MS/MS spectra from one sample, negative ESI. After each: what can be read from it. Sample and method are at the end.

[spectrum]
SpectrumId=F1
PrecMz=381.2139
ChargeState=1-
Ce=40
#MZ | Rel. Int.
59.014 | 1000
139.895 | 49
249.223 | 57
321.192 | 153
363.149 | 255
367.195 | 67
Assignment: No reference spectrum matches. Formula candidates: C17H33O9- 0.68. Under C17H33O9-: fragments: 321.192 C15H29O7-, 59.014 C2H3O2-. Neutral losses: C2H4O2 to 321.192. Retention 16.2 min.

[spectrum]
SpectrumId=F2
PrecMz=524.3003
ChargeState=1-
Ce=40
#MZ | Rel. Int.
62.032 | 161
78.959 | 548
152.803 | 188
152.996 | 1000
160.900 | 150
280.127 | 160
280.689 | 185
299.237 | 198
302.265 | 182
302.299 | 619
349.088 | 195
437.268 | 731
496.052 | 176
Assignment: Likely the lipid LPS 18:0 (C24H48NO9P, [M-H]-). Retention 16.2 min.
Annotated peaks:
78.959 O3P-
152.996 C3H6O5P-
437.268 C21H42O7P- (loss of C3H5NO2)

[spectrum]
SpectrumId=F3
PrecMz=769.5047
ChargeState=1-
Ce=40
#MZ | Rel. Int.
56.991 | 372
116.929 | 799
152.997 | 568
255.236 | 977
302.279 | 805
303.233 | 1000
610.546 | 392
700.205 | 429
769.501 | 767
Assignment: Ion formula probably C42H74O10P-. Retention 16.2 min.

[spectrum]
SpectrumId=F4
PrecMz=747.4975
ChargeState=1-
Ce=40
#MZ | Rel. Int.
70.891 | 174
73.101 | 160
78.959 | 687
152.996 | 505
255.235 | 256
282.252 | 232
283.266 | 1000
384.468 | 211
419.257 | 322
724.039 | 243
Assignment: Likely formula C43H73O8P ([M-H]-, ion C43H72O8P-). Class: Glycerophospholipids. Retention 16.2 min.
Annotated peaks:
78.959 O3P-
152.996 C3H6O5P-
283.266 C18H35O2-
419.257 C21H40O6P-

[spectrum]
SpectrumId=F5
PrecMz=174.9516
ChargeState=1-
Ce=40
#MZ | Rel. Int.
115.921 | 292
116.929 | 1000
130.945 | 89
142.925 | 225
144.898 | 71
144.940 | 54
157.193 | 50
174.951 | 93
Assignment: Reads as inorganic or metal-containing ion. The spectrum may be mixed. Retention 16.2 min.

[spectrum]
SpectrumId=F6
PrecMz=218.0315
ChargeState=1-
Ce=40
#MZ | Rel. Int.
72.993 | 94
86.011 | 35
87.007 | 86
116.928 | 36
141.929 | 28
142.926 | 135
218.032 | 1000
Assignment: Reads as inorganic or metal-containing ion. This scan alone may not settle the call. Retention 16.2 min.

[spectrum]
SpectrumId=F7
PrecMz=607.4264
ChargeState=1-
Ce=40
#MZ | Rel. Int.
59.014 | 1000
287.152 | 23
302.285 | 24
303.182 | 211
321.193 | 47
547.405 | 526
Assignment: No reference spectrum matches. No formula scored well. Neutral losses: C2H4O2 to 547.405. Retention 16.3 min.

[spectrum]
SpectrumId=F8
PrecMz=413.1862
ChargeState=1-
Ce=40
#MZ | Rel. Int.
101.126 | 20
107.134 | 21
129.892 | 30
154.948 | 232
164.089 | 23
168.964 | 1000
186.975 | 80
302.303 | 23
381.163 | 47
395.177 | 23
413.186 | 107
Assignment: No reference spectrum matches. Formula candidates: C17H33O9S- 0.40. Retention 16.3 min.

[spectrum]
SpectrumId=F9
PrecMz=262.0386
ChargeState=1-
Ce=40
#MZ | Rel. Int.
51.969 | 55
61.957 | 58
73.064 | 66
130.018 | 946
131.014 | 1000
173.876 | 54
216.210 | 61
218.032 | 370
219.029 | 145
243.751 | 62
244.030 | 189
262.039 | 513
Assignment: Reads as metal adduct ion. Retention 16.3 min.

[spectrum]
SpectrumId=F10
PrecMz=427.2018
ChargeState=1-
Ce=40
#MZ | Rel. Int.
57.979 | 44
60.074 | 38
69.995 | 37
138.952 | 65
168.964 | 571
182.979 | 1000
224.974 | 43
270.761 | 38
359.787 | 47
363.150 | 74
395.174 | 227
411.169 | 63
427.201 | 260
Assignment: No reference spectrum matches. Formula candidates: C18H35O9S- 0.20. Retention 16.3 min.

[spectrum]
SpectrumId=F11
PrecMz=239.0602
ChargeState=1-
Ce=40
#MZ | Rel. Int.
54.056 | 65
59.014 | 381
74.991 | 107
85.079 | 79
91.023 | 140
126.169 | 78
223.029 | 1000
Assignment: Ion formula probably C8H15O6S-. This scan alone may not settle the call. Retention 16.3 min.
Annotated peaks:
59.014 C2H3O2-
74.991 C2H3OS-
91.023 C3H7OS-
223.029 C7H11O6S- (loss of CH4)

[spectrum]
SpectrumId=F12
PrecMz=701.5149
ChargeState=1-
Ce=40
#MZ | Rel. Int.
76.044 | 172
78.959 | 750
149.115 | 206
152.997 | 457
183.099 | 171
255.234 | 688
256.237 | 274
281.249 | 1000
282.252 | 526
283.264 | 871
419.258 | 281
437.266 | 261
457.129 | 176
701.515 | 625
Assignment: Likely the lipid PA 36:1 (C39H75O8P, [M-H]-). The spectrum may be mixed. Retention 16.3 min.
Annotated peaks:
78.959 O3P-
152.997 C3H6O5P-
255.234 C16H31O2-
281.249 C18H33O2-
283.264 C18H35O2-
419.258 C21H40O6P-
701.515 precursor

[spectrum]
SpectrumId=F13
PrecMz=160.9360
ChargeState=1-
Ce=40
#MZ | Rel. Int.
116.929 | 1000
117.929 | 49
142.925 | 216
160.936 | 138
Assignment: Reads as inorganic or metal-containing ion. Retention 16.4 min.

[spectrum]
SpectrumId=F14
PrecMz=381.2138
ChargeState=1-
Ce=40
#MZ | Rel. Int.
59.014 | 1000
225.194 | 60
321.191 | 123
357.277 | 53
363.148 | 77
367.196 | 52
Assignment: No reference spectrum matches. Formula candidates: C17H33O9- 0.51. Neutral losses: C2H4O2 to 321.191. Retention 16.4 min.

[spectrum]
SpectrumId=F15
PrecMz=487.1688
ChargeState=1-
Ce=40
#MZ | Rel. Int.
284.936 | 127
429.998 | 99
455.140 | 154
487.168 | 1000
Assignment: Ion formula probably C18H31O15-. Retention 16.4 min.

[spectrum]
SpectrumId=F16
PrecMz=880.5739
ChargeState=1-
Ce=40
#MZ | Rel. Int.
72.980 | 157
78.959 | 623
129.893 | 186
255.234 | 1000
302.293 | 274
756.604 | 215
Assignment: Ion formula probably C48H83NO11P-. This scan alone may not settle the call. Retention 16.4 min.
Annotated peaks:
78.959 O3P-
255.234 C16H31O2-

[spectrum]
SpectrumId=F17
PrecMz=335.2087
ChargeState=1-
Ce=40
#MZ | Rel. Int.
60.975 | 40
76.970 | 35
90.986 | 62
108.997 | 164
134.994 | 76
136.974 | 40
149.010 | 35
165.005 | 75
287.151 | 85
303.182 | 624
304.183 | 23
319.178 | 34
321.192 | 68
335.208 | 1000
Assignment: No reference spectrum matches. Formula candidates: C16H31O7- 0.87. The first would be C16H32O7 as [M-H]-. Under C16H31O7-: fragments: 321.192 C15H29O7-, 319.178 C15H27O7-, 303.182 C15H27O6-, 287.151 C14H23O6-, 165.005 C4H5O7-, 149.010 C4H5O6-, 136.974 C2HO7-, 134.994 C3H3O6-. Neutral losses: CH4O to 303.182. Retention 16.4 min.

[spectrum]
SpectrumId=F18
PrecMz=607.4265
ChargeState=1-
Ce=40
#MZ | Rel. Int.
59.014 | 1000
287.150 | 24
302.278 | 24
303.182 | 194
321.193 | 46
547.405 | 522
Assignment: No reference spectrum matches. Formula candidates: C32H63O8S- 0.22. Neutral losses: C2H4O2 to 547.405. Retention 16.4 min.

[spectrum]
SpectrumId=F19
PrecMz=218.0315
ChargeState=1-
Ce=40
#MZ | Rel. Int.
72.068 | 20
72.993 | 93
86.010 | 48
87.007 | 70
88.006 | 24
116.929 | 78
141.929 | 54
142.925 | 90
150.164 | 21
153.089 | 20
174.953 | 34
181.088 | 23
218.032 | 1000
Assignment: Reads as inorganic or metal-containing ion. This scan alone may not settle the call. Retention 16.4 min.

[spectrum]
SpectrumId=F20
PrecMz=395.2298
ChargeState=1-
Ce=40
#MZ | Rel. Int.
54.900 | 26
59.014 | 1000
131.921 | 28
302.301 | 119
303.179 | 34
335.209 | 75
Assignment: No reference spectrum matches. Formula candidates: C18H35O9- 0.72. Under C18H35O9-: fragment formulas: 335.209 C16H31O7-, 59.014 C2H3O2-. Retention 16.5 min.

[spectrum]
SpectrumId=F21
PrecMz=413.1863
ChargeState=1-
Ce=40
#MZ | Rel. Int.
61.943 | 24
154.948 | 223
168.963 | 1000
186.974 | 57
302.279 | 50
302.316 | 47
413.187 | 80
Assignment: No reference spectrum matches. Formula candidates: C17H33O9S- 0.09. Retention 16.5 min.

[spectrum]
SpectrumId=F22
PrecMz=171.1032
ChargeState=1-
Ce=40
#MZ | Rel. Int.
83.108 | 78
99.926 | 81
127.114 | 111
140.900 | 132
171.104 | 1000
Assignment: Ion formula C9H15O3-; adduct and structure open. The spectrum may be mixed. Retention 16.5 min.

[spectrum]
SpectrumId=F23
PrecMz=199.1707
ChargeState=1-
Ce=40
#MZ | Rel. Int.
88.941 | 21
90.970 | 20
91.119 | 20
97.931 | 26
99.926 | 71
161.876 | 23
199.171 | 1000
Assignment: Ion formula probably C12H23O2-. Retention 16.5 min.

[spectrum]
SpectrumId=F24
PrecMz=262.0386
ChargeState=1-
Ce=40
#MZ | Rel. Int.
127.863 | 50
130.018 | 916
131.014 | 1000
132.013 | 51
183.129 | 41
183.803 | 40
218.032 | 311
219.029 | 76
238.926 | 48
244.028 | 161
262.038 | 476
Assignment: Reads as metal adduct ion. Retention 16.5 min.

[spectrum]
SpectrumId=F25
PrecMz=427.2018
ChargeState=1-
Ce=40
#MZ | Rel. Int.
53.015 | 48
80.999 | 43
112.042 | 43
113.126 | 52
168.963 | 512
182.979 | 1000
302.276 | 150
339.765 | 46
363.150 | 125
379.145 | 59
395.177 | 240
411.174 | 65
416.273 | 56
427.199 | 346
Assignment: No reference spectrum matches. Formula candidates: C18H35O9S- 0.19. Retention 16.5 min.

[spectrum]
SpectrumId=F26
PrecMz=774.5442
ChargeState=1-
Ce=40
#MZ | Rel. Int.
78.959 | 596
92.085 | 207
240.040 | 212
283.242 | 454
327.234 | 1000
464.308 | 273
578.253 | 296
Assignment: A weak lead: PE O-40:7, C45H78NO7P, [M-H]-. Retention 16.5 min.
Annotated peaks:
78.959 O3P-
327.234 C22H31O2-
464.308 C27H45O4P-•

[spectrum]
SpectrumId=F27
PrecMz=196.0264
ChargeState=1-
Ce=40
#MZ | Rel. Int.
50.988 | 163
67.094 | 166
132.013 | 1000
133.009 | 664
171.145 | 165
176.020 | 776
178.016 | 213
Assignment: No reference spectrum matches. No formula scored well. Neutral losses: H2O to 178.016, HF to 176.020. Retention 16.5 min.

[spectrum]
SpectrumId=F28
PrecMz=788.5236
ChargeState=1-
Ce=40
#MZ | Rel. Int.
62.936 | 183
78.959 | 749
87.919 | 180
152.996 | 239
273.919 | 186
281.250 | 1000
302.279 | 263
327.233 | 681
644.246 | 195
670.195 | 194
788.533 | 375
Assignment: Ion formula probably C45H75NO8P-. Retention 16.5 min.
Annotated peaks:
78.959 O3P-
152.996 C3H6O5P-
281.250 C18H33O2-
327.233 C22H31O2-
788.533 precursor

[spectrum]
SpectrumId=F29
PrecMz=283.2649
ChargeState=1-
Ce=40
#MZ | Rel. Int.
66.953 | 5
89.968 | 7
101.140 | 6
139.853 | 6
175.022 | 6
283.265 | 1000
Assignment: Ion formula probably C18H35O2-. May be an in-source fragment. Retention 16.5 min.

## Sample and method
Acquired on: Thermo Q Exactive HF hybrid Orbitrap
Run type: pooled QC
This injection: material: Brain cortex; chromatography: Reversed phase; Thermo Hypersil GOLD aQ (100 x 2.1mm,1.9um)
Study: Metabolic analysis of Anterior Cingulate Cortex in two Autism Spectrum Disorder mouse models
